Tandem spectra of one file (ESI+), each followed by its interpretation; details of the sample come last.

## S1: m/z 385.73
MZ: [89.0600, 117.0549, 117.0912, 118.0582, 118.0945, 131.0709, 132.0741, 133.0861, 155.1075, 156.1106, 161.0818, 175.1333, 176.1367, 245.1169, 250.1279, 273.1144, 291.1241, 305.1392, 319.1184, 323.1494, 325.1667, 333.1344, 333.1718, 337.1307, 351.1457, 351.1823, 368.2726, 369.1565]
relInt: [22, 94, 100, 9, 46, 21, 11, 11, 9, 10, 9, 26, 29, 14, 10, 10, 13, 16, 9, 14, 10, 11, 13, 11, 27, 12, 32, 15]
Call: By mass alone: 133.0861 C6H13O3+, 131.0709 C6H11O3+, 117.0912 C6H13O2+, 117.0549 C5H9O3+, 89.0600 C4H9O2+. tR 373 s.

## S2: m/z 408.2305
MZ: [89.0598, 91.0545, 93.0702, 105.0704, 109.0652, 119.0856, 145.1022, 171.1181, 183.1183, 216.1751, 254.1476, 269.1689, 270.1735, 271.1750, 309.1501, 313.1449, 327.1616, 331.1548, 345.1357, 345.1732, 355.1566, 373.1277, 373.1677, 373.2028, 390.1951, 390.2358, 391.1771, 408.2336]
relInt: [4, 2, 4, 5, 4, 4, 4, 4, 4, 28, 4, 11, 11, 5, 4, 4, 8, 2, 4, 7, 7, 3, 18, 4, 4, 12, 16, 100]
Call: By mass alone: 119.0856 C9H11+, 109.0652 C7H9O+, 105.0704 C8H9+, 93.0702 C7H9+, 91.0545 C7H7+, 89.0598 C4H9O2+. tR 375 s.

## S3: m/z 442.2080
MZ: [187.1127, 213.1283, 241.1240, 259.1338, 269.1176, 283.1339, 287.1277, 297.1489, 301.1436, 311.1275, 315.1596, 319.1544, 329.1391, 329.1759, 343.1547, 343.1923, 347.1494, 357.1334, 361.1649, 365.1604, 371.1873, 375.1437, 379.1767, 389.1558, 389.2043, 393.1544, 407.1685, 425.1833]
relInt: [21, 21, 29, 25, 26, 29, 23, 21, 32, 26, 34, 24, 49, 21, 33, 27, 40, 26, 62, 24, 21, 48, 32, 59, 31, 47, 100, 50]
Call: No annotation. tR 376 s.

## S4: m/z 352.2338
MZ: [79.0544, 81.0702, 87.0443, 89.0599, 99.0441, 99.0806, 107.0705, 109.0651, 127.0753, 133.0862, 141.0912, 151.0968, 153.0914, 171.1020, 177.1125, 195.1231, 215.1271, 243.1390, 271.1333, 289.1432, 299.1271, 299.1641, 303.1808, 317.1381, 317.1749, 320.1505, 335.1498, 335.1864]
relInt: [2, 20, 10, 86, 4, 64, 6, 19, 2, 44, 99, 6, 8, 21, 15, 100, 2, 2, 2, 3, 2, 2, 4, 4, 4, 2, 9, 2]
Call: By mass alone: 141.0912 C8H13O2+, 133.0862 C6H13O3+, 109.0651 C7H9O+, 107.0705 C4H11O3+, 99.0806 C6H11O+, 89.0599 C4H9O2+, 87.0443 C4H7O2+, 81.0702 C6H9+. tR 377 s.

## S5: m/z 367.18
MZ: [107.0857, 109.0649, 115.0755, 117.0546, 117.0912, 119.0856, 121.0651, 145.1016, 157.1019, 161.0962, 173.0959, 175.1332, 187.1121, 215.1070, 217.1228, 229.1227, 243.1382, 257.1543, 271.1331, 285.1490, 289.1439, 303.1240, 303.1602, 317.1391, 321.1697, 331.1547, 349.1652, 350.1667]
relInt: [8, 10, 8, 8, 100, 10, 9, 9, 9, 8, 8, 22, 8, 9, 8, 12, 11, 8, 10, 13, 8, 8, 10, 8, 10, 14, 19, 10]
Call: By mass alone: 157.1019 C12H13+, 145.1016 C11H13+, 121.0651 C8H9O+, 119.0856 C9H11+, 117.0912 C6H13O2+, 117.0546 C5H9O3+, 115.0755 C6H11O2+, 109.0649 C7H9O+. tR 378 s.

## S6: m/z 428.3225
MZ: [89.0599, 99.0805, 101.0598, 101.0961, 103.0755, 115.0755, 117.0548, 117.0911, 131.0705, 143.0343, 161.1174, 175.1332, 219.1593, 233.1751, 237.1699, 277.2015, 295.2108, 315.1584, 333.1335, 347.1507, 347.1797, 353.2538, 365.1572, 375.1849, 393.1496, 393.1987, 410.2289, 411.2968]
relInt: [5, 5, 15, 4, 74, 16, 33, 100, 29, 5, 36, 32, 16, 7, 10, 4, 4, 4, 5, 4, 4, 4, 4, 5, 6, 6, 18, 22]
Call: By mass alone: 161.1174 C8H17O3+, 131.0705 C6H11O3+, 117.0911 C6H13O2+, 117.0548 C5H9O3+, 115.0755 C6H11O2+, 103.0755 C5H11O2+, 101.0598 C5H9O2+, 89.0599 C4H9O2+. tR 378 s.

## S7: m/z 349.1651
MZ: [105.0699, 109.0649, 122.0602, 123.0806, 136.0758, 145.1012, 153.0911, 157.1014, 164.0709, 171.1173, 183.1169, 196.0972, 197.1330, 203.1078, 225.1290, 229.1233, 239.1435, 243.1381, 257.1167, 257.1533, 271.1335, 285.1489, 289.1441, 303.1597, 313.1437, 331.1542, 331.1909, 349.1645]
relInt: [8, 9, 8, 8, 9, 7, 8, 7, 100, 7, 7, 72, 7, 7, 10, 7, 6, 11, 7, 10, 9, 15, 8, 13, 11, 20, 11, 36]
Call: By mass alone: 171.1173 C13H15+, 157.1014 C12H13+, 145.1012 C11H13+, 136.0758 C8H10NO+, 123.0806 C8H11O+, 122.0602 C7H8NO+, 109.0649 C7H9O+, 105.0699 C8H9+. tR 379 s.

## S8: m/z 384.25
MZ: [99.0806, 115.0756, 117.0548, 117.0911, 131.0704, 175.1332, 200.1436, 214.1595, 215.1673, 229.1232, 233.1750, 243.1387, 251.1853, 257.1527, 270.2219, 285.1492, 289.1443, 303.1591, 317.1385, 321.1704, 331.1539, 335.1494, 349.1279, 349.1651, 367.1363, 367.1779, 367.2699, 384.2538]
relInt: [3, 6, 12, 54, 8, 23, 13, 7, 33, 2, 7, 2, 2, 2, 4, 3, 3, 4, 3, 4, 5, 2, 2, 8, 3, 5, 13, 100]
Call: By mass alone: 131.0704 C6H11O3+, 117.0911 C6H13O2+, 117.0548 C5H9O3+, 115.0756 C6H11O2+, 99.0806 C6H11O+. tR 380 s.

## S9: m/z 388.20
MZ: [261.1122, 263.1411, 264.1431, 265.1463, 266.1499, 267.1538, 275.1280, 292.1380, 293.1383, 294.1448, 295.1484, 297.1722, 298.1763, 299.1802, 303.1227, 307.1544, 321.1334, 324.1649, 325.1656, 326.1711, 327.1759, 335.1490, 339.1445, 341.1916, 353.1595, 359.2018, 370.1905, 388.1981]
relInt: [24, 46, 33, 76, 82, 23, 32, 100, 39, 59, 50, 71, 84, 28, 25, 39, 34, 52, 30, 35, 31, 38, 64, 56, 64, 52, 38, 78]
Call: No confident match or formula. tR 380 s.

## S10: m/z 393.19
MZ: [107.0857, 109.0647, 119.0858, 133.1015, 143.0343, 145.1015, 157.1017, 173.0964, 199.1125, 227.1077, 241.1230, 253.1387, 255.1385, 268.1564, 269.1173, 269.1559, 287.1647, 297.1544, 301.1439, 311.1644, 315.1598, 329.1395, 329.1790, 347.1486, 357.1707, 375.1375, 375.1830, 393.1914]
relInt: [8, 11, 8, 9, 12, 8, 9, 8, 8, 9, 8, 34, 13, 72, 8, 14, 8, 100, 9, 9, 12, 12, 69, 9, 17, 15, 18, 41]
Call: By mass alone: 157.1017 C12H13+, 145.1015 C11H13+, 143.0343 C6H7O4+, 133.1015 C10H13+, 119.0858 C9H11+, 109.0647 C7H9O+, 107.0857 C8H11+. tR 380 s.

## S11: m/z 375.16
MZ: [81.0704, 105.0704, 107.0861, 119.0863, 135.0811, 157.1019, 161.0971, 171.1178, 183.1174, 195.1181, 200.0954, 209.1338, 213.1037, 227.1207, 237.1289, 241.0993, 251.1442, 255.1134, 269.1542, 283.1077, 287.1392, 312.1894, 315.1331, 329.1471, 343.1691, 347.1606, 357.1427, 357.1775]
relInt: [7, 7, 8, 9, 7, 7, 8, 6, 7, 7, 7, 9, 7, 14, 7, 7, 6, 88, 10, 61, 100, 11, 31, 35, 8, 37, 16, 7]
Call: By mass alone: 157.1019 C12H13+, 135.0811 C9H11O+, 119.0863 C9H11+, 107.0861 C8H11+, 105.0704 C8H9+, 81.0704 C6H9+. tR 381 s.

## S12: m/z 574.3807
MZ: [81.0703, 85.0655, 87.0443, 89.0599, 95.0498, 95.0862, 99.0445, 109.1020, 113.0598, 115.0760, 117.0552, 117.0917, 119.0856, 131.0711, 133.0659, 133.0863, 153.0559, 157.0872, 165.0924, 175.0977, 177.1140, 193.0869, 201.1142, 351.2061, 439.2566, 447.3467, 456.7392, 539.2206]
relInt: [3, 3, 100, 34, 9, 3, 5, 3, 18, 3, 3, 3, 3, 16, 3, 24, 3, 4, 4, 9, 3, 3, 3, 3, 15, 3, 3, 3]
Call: By mass alone: 133.0863 C6H13O3+, 113.0598 C6H9O2+, 99.0445 C5H7O2+, 95.0498 C6H7O+, 89.0599 C4H9O2+, 87.0443 C4H7O2+. tR 381 s.

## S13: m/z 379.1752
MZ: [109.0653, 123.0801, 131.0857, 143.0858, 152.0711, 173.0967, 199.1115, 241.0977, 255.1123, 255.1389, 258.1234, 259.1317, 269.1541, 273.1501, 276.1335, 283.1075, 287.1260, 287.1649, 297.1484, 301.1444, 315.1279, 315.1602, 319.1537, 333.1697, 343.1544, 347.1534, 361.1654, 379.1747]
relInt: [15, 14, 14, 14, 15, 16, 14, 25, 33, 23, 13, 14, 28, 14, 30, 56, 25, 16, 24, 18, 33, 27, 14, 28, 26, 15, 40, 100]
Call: By mass alone: 152.0711 C8H10NO2+, 143.0858 C11H11+, 131.0857 C10H11+, 109.0653 C7H9O+. tR 383 s.

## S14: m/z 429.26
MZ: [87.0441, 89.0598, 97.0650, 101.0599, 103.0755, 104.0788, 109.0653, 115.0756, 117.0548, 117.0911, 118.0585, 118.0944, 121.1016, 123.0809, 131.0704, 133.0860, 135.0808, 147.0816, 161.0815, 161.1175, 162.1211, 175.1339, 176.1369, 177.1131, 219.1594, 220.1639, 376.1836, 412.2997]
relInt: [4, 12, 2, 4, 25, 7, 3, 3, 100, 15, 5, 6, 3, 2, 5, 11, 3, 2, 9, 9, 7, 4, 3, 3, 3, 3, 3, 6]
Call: By mass alone: 161.1175 C8H17O3+, 161.0815 C7H13O4+, 133.0860 C6H13O3+, 131.0704 C6H11O3+, 117.0911 C6H13O2+, 117.0548 C5H9O3+, 103.0755 C5H11O2+, 89.0598 C4H9O2+. tR 383 s.

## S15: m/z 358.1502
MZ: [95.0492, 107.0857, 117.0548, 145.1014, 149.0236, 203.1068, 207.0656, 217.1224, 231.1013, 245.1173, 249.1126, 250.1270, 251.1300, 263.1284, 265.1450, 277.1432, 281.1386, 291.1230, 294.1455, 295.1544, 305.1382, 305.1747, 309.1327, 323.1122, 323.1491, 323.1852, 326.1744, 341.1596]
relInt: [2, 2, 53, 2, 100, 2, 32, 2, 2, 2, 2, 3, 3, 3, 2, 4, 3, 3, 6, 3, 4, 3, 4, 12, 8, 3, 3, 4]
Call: By mass alone: 117.0548 C5H9O3+. tR 385 s.

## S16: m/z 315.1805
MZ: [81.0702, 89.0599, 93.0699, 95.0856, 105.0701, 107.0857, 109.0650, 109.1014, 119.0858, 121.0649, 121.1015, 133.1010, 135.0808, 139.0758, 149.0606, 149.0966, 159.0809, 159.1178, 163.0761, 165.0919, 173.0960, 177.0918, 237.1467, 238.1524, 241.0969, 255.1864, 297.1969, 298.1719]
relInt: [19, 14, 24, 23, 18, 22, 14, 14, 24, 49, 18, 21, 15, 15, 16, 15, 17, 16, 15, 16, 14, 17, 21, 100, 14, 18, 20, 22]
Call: By mass alone: 133.1010 C10H13+, 121.1015 C9H13+, 121.0649 C8H9O+, 119.0858 C9H11+, 107.0857 C8H11+, 95.0856 C7H11+, 93.0699 C7H9+, 81.0702 C6H9+. tR 385 s.

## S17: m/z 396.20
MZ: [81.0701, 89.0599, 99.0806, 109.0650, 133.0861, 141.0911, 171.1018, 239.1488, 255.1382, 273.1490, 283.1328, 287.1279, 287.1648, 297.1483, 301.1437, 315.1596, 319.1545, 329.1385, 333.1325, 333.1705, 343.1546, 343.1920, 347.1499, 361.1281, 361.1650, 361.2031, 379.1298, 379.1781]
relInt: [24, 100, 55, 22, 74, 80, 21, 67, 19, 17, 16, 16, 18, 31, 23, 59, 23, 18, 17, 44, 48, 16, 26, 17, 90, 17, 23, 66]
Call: By mass alone: 171.1018 C9H15O3+, 141.0911 C8H13O2+, 133.0861 C6H13O3+, 109.0650 C7H9O+, 99.0806 C6H11O+, 89.0599 C4H9O2+, 81.0701 C6H9+. tR 387 s.

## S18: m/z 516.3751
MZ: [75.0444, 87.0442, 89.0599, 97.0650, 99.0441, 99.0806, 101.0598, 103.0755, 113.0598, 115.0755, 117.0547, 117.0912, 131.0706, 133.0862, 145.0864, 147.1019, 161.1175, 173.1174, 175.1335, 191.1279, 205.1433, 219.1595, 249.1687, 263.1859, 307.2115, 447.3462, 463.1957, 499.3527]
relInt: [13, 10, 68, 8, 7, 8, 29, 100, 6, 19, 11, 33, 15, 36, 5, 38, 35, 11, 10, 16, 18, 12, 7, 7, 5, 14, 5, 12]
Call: By mass alone: 161.1175 C8H17O3+, 147.1019 C7H15O3+, 133.0862 C6H13O3+, 117.0912 C6H13O2+, 115.0755 C6H11O2+, 103.0755 C5H11O2+, 101.0598 C5H9O2+, 89.0599 C4H9O2+. tR 388 s.

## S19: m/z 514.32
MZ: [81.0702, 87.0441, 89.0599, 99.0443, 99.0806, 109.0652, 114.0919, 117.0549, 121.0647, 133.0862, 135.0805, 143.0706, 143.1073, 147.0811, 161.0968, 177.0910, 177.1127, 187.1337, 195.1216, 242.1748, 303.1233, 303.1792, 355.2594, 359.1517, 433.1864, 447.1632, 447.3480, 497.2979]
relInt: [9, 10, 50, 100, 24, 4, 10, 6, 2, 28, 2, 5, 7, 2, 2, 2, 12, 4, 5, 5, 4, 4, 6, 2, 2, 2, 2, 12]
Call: By mass alone: 143.1073 C8H15O2+, 133.0862 C6H13O3+, 114.0919 C6H12NO+, 99.0806 C6H11O+, 99.0443 C5H7O2+, 89.0599 C4H9O2+, 87.0441 C4H7O2+, 81.0702 C6H9+. tR 389 s.

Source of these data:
Source given for the study: environmental samples
Instrument: Q Exactive
Material: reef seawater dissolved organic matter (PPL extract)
Setting: coral reef, Moorea
Extract: solid-phase extraction (PPL)
Study: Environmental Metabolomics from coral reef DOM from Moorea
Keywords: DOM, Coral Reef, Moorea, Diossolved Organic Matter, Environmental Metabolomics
